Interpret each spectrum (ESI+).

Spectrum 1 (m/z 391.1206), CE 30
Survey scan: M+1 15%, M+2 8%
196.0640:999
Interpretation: Likely MES, O=S(=O)(O)CCN1CCOCC1 (C6H13NO4S, [2M+H]+). Another ion of the same compound would help confirm this. Confidence 0.88. Elutes at 6.3 min.
Peak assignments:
- 196.0640 = C6H14NO4S+ (loss of C6H13NO4S)

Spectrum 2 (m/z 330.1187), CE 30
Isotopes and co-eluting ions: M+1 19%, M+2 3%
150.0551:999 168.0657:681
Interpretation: Likely formula C14H19NO8 ([M+H]+, ion C14H20NO8+). Confidence 0.96. Elutes at 6.4 min.
Peak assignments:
- 168.0657 = C8H10NO3+ (loss of C6H10O5)
- 150.0551 = C8H8NO2+ (loss of C6H12O6)

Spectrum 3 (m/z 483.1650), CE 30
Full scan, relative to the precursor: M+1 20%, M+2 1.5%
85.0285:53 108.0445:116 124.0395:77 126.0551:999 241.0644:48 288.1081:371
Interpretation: Small ions: 126.0551 C6H8NO2+, 124.0395 C6H6NO2+, 108.0445 C6H6NO+, 85.0285 C4H5O2+. Candidate ion formulas, none certain: C18H31N2O11S+ 0.30. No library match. Elutes at 6.4 min.

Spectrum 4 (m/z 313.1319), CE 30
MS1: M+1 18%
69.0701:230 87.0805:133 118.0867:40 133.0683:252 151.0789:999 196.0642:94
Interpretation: Likely formula C12H24O7S ([M+H]+, ion C12H25O7S+). Confidence 0.76. Elutes at 6.3 min.
Possible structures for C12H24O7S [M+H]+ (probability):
- 14% C[S+]([O-])CCCCCOC1OC(CO)C(O)C(O)C1O (in silico)
- 86% something else
Peak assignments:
- 151.0789 = C6H15O2S+ (loss of C6H10O5)
- 133.0683 = C6H13OS+ (loss of C6H12O6)
- 87.0805 = C5H11O+
- 69.0701 = C5H9+

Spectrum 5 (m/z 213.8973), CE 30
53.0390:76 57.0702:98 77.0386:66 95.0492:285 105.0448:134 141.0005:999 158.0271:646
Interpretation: No confident formula. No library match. Elutes at 6.3 min.

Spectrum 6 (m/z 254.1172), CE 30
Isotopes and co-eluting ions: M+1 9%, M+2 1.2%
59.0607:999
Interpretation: Best ion formula, uncertain: C8H20N3O4S+. This scan alone may not settle the call. Confidence 0.79. Elutes at 6.4 min.
Peak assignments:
- 59.0607 = C2H7N2+ (loss of C6H13NO4S)

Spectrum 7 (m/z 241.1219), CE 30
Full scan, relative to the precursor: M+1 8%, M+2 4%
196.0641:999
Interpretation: Composition C8H21N2O4S+; not identified further. This scan alone may not settle the call. Confidence 0.92. Elutes at 6.4 min.
Peak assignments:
- 196.0641 = C6H14NO4S+ (loss of C2H7N)

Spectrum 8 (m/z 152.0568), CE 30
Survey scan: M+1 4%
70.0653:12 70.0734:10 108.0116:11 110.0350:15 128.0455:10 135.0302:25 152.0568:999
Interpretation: Composition C5H6N5O+; not identified further. Elutes at 6.4 min.

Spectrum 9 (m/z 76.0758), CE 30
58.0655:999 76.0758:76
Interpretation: Likely 1-Amino-2-propanol, CC(O)CN (C3H9NO, [M+H]+). Confidence 0.73. Elutes at 6.4 min.
Possible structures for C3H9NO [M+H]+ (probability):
- 73% 1-Amino-2-propanol, CC(O)CN
- 8% 3-Amino-1-propanol, NCCCO
- 6% Alaninol, CC(N)CO
- 13% something else
Peak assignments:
- 76.0758 = precursor
- 58.0655 = C3H8N+ (loss of H2O)

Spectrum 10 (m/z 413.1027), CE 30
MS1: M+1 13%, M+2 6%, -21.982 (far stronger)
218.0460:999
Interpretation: [2M+Na]+ of C6H13NO4S; a weak lead is MES, O=S(=O)(O)CCN1CCOCC1 or something close to it. Another ion of the same compound would help confirm this. Confidence 0.65. Elutes at 6.4 min.

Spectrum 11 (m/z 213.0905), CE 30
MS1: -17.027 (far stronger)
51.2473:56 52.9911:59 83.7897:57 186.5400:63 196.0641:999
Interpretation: Composition C6H17N2O4S+; not identified further. This scan alone may not settle the call. Confidence 0.98. Elutes at 6.3 min.
Possible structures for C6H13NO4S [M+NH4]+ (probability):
- 30% MES, O=S(=O)(O)CCN1CCOCC1
- 70% something else
Peak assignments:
- 196.0641 = C6H14NO4S+ (loss of NH3)

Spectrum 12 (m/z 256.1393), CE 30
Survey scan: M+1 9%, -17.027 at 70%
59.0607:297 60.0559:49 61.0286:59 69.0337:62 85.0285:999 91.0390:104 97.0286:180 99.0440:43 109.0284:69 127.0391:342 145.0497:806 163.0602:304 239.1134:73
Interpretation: [M+NH4]+ of C9H18O7; a weak lead is 2-Hydroxypropyl beta-D-glucopyranoside, CC(O)COC1OC(CO)C(O)C(O)C1O or something close to it. Class: Organooxygen compounds. Confidence 0.54. Elutes at 6.3 min.
Possible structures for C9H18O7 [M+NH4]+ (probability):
- 24% 2-Hydroxypropyl beta-D-glucopyranoside, CC(O)COC1OC(CO)C(O)C(O)C1O
- 76% something else
Peak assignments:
- 239.1134 = C9H19O7+ (loss of NH3)
- 163.0602 = C6H11O5+ (loss of C3H11NO2)
- 145.0497 = C6H9O4+ (loss of C3H13NO3)
- 127.0391 = C6H7O3+ (loss of C3H15NO4)
- 109.0284 = C6H5O2+ (loss of C3H17NO5)
- 99.0440 = C5H7O2+ (loss of C4H15NO5)
- 97.0286 = C5H5O2+ (loss of C4H17NO5)
- 91.0390 = C3H7O3+ (loss of C6H15NO4)
- 85.0285 = C4H5O2+ (loss of C5H17NO5)
- 69.0337 = C4H5O+ (loss of C5H17NO6)
- 61.0286 = C2H5O2+ (loss of C7H17NO5)

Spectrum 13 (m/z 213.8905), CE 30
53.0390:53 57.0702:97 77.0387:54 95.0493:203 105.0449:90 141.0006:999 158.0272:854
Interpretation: No confident formula. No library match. The spectrum may be mixed. Elutes at 6.3 min.

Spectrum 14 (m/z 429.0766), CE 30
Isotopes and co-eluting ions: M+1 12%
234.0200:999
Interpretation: Best ion formula, uncertain: C12H26KN2O8S2+. Another ion of the same compound would help confirm this. Confidence 0.75. Elutes at 6.3 min.
Peak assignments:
- 234.0200 = C6H13KNO4S+ (loss of C6H13NO4S)

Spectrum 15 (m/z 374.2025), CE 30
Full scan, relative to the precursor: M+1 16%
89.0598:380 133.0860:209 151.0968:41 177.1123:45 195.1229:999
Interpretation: [M+NH4]+ of C14H28O10; a weak lead is OCCOCCOCCOCCOC1OC(CO)C(O)C(O)C1O or something close to it. Class: Organooxygen compounds. Confidence 0.69. Elutes at 6.4 min.
Possible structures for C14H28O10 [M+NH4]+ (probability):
- 69% OCCOCCOCCOCCOC1OC(CO)C(O)C(O)C1O
- 31% something else
Peak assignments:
- 195.1229 = C8H19O5+ (loss of C6H13NO5)
- 177.1123 = C8H17O4+ (loss of C6H15NO6)
- 151.0968 = C6H15O4+
- 133.0860 = C6H13O3+
- 89.0598 = C4H9O2+

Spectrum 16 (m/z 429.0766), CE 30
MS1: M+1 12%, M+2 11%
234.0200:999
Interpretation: Best ion formula, uncertain: C12H26KN2O8S2+. Another ion of the same compound would help confirm this. Confidence 0.82. Elutes at 6.4 min.
Peak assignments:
- 234.0200 = C6H13KNO4S+ (loss of C6H13NO4S)

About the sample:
Source: Arabidopsis thaliana
Instrument: Thermo Q Exactive HF hybrid Orbitrap
Material: plant tissue
Method: HILIC amide, positive mode
Data set: Arabidopsis Nit1 knockout metabolomics
Accession: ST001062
